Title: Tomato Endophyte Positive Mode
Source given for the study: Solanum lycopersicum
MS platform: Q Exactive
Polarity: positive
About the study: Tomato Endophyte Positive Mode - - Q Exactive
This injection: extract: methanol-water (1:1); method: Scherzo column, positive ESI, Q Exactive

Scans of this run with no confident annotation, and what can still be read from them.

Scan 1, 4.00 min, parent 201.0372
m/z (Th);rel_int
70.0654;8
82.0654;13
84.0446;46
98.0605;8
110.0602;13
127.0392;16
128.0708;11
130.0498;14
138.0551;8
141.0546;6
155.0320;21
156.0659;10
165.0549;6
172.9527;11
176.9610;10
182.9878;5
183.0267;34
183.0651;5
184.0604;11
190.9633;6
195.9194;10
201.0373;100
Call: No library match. Formula: undetermined. Losses from the precursor: H2O to 183.0267, CH2O2 to 155.0320.

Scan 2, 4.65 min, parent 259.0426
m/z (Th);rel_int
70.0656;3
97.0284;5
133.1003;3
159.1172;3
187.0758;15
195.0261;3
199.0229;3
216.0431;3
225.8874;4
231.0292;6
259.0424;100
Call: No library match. Formula: undetermined. Losses from the precursor: CH2O2 + H2O to 195.0261. Fragments with one fitting formula: 97.0284 C5H5O2+.

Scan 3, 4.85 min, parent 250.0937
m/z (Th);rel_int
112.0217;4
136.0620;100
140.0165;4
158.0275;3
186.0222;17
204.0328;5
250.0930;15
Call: The ion is C10H12N5O3+.
Ranked candidates: Adenosine, Nc1ncnc2c1ncn2C1OC(CO)C(O)C1O as [M+H-H2O]+ 30%; Nc1ncnc2c1ncn2C1OC(CO)=CC1O as [M+H]+ 7%; 5-(6-aminopurin-9-yl)-3-hydroxyoxolane-2-carbaldehyde, Nc1ncnc2c1ncn2C1CC(O)C(C=O)O1 as [M+H]+ 5%; something else 58%
Peak assignments: 250.0930 = C10H12N5O3+ (precursor); 136.0620 = C5H6N5+

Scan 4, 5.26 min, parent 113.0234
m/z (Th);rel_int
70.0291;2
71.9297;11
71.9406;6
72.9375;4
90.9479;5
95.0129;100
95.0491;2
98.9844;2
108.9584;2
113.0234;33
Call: Tentatively 2-Furoic acid, O=C(O)c1ccco1 or a related isomer (C5H4O3, [M+H]+).
Ranked candidates for C5H4O3 [M+H]+: 2-Furoic acid, O=C(O)c1ccco1 42%; 3-Furoic acid, O=C(O)c1ccoc1 3%; something else 55%
Peak assignments: 113.0234 = C5H5O3+ (precursor); 95.0129 = C5H3O2+ (H2O lost)

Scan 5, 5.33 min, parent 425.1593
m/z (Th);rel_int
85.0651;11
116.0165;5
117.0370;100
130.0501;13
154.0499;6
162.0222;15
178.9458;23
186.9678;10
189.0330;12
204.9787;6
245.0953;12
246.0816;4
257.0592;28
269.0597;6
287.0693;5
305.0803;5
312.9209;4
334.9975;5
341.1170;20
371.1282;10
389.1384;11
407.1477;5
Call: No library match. Formula: undetermined. Losses from the precursor: 2 H2O to 389.1384, C6H12O6 to 245.0953. Fragments with one fitting formula: 130.0501 C5H8NO3+, 85.0651 C5H9O+.

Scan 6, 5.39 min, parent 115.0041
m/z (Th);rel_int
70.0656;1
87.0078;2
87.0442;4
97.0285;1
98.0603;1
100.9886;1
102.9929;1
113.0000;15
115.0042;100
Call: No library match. Formula: undetermined. Fragments with one fitting formula: 87.0078 C3H3O3+.

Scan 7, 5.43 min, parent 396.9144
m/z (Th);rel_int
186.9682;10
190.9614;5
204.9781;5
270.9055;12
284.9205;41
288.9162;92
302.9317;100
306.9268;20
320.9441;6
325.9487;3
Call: Likely inorganic or metal-containing ion.

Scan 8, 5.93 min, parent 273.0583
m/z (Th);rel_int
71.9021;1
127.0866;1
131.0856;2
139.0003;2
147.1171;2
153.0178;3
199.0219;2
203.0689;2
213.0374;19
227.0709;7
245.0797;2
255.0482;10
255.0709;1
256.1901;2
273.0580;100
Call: C9H14NaO8+; most likely C9H14O8 as [M+Na]+. No structure assigned. This scan alone may not settle the call.
Peak assignments: 273.0580 = C9H14NaO8+ (precursor); 255.0482 = C9H12NaO7+ (H2O lost); 213.0374 = C7H10NaO6+ (C2H4O2 lost); 199.0219 = C6H8NaO6+ (C3H6O2 lost); 153.0178 = C7H5O4+; 139.0003 = C4H4NaO4+

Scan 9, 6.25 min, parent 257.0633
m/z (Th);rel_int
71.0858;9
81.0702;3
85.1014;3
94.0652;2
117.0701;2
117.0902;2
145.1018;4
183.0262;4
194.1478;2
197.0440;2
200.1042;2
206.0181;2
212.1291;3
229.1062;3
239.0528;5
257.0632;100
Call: Tentative composition C9H14NaO7+. This scan alone may not settle the call.
Peak assignments: 257.0632 = C9H14NaO7+ (precursor); 239.0528 = C9H12NaO6+ (H2O lost); 197.0440 = C9H9O5+ (H5NaO2 lost); 183.0262 = C6H8NaO5+ (C3H6O2 lost); 117.0902 = C6H13O2+; 85.1014 = C6H13+; 81.0702 = C6H9+; 71.0858 = C5H11+

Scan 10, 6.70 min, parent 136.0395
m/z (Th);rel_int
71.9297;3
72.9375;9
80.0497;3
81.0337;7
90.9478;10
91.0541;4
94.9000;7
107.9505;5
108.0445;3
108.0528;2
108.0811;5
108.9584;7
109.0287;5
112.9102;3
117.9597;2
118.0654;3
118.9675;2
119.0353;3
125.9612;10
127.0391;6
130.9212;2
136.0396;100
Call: C7H6NO2+; most likely C7H5NO2 as [M+H]+. No structure assigned.

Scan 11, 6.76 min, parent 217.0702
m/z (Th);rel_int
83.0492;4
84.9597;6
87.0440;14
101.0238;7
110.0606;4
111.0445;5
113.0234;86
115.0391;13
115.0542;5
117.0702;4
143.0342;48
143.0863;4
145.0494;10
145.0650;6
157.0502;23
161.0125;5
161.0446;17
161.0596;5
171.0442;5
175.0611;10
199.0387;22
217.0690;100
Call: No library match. Formula candidates: C9H13O6+ 0.50. If right, neutral C9H12O6, [M+H]+. If C9H13O6+: peaks explained: 175.0611 C7H11O5+, 161.0446 C6H9O5+, 157.0502 C7H9O4+, 145.0494 C6H9O4+, 143.0342 C6H7O4+, 115.0391 C5H7O3+, 113.0234 C5H5O3+, 111.0445 C6H7O2+, 101.0238 C4H5O3+, 87.0440 C4H7O2+, 83.0492 C5H7O+. Losses from the precursor: C2H4O2 to 157.0502.

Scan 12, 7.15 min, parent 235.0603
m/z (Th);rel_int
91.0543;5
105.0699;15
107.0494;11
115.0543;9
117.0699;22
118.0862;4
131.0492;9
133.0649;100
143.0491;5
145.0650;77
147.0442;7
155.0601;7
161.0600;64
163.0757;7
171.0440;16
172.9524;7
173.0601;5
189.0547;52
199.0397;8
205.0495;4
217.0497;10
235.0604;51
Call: C12H11O5+; most likely C12H10O5 as [M+H]+. No structure assigned.
Peak assignments: 235.0604 = C12H11O5+ (precursor); 217.0497 = C12H9O4+ (H2O lost); 205.0495 = C11H9O4+ (CH2O lost); 199.0397 = C12H7O3+ (2 H2O lost); 189.0547 = C11H9O3+ (CH2O2 lost); 173.0601 = C11H9O2+ (CH2O3 lost); 171.0440 = C11H7O2+ (CH2O2 + H2O lost); 163.0757 = C10H11O2+ (C2O3 lost); 161.0600 = C10H9O2+ (C2H2O3 lost); 147.0442 = C9H7O2+ (C3H4O3 lost); 145.0650 = C10H9O+ (C2H2O4 lost); 143.0491 = C10H7O+ (C2H4O4 lost); 133.0649 = C9H9O+; 131.0492 = C9H7O+; 117.0699 = C9H9+; 115.0543 = C9H7+; 107.0494 = C7H7O+; 105.0699 = C8H9+; 91.0543 = C7H7+

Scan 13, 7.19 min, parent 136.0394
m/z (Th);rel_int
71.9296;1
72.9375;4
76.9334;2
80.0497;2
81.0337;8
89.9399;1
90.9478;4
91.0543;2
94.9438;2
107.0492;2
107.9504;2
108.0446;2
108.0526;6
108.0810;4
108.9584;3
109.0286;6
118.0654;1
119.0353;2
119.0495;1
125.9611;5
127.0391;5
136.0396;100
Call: C7H6NO2+; most likely C7H5NO2 as [M+H]+. No structure assigned.

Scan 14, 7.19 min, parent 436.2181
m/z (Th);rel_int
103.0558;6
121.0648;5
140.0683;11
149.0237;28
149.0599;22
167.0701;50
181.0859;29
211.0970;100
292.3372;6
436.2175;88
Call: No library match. Formula candidates: C19H34NO10+ 0.88. If C19H34NO10+: assigned ions: 211.0970 C11H15O4+, 181.0859 C10H13O3+, 167.0701 C9H11O3+, 149.0599 C9H9O2+, 149.0237 C8H5O3+, 121.0648 C8H9O+.

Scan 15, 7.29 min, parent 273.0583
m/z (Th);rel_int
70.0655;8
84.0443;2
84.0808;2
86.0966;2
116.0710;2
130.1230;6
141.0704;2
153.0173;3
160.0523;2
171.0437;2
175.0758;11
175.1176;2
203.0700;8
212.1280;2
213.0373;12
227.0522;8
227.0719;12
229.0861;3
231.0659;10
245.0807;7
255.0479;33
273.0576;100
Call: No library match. Formula: undetermined. Losses from the precursor: H2O to 255.0479, CH2O2 to 227.0522, C2H4O2 to 213.0373. Fragments with one fitting formula: 141.0704 C11H9+, 84.0443 C4H6NO+, 70.0655 C4H8N+. Often a marker: 70.0655 (proline immonium); isomers are possible.

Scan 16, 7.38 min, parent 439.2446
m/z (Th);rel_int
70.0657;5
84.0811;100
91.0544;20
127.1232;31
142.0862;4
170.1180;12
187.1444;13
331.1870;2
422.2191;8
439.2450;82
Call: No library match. Formula candidates: C22H35N2O7+ 0.68; C23H39N2O2S2+ 0.28. If C22H35N2O7+: peaks explained: 422.2191 C22H32NO7+, 187.1444 C9H19N2O2+, 170.1180 C9H16NO2+, 142.0862 C7H12NO2+, 127.1232 C7H15N2+, 91.0544 C7H7+, 84.0811 C5H10N+, 70.0657 C4H8N+.

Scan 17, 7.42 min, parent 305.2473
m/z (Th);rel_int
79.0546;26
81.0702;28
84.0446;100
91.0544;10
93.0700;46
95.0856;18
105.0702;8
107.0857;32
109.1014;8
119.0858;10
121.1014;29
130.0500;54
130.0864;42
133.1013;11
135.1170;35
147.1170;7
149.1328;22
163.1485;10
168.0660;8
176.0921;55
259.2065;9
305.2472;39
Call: The ion is C20H33O2+.
Peak assignments: 305.2472 = C20H33O2+ (precursor); 259.2065 = C18H27O+ (C2H6O lost); 163.1485 = C12H19+; 149.1328 = C11H17+; 147.1170 = C11H15+; 135.1170 = C10H15+; 133.1013 = C10H13+; 119.0858 = C9H11+; 109.1014 = C8H13+; 107.0857 = C8H11+; 105.0702 = C8H9+; 95.0856 = C7H11+; 93.0700 = C7H9+; 91.0544 = C7H7+; 81.0702 = C6H9+; 79.0546 = C6H7+

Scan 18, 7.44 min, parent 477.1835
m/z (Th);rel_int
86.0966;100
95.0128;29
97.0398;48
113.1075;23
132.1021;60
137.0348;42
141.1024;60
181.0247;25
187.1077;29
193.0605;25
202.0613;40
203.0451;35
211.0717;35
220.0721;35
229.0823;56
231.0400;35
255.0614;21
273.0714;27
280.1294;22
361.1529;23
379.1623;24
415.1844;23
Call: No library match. Formula candidates: C18H29N4O11+ 0.34. Fragments with one fitting formula: 141.1024 C7H13N2O+, 132.1021 C6H14NO2+, 113.1075 C6H13N2+, 97.0398 C4H5N2O+, 95.0128 C5H3O2+, 86.0966 C5H12N+. Often a marker: 86.0966 (leucine or isoleucine immonium); isomers are possible.

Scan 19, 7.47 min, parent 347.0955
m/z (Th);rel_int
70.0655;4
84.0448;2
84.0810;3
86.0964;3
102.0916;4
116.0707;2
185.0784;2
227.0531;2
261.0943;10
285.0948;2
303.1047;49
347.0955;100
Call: C12H20NaO10+; most likely C12H20O10 as [M+Na]+. No structure assigned.
Peak assignments: 347.0955 = C12H20NaO10+ (precursor); 303.1047 = C11H20NaO8+ (CO2 lost); 285.0948 = C11H18NaO7+ (CH2O3 lost); 261.0943 = C9H18NaO7+ (C3H2O3 lost); 227.0531 = C8H12NaO6+

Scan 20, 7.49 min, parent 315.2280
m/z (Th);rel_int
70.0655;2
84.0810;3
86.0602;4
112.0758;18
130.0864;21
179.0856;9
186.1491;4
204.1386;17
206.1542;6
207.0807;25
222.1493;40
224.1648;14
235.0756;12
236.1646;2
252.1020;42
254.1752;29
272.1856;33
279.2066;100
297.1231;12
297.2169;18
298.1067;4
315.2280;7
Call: Tentative composition C16H31N2O4+.
Peak assignments: 315.2280 = C16H31N2O4+ (precursor); 297.2169 = C16H29N2O3+ (H2O lost); 279.2066 = C16H27N2O2+ (2 H2O lost); 272.1856 = C14H26NO4+ (C2H5N lost); 254.1752 = C14H24NO3+ (C2H7NO lost); 224.1648 = C13H22NO2+ (C3H9NO2 lost); 222.1493 = C13H20NO2+ (C3H11NO2 lost); 206.1542 = C13H20NO+; 204.1386 = C13H18NO+; 130.0864 = C6H12NO2+; 112.0758 = C6H10NO+

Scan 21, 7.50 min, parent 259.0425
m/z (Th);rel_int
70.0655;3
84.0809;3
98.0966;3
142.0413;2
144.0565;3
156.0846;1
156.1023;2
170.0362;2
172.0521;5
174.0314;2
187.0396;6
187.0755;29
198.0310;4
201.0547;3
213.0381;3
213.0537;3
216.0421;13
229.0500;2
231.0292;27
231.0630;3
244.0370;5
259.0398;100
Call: Probably not a sample metabolite as such: calcium adduct ion, CaC8H15N2O3S+.

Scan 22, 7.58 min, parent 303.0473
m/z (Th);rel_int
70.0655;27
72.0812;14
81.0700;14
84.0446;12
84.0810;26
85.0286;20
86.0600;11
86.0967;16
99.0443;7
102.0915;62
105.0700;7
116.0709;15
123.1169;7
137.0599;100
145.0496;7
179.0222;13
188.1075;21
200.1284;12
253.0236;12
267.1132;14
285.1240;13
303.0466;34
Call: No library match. Formula candidates: C11H15N2O4S2+ 0.53. If right, neutral C11H14N2O4S2, [M+H]+. If C11H15N2O4S2+: main product ions: 145.0496 C6H9O4+, 137.0599 C8H9O2+, 123.1169 C9H15+, 116.0709 C5H10NO2+, 105.0700 C8H9+, 102.0915 C5H12NO+, 99.0443 C5H7O2+, 86.0967 C5H12N+, 86.0600 C4H8NO+, 85.0286 C4H5O2+, 84.0810 C5H10N+, 84.0446 C4H6NO+, 81.0700 C6H9+, 72.0812 C4H10N+, 70.0655 C4H8N+.
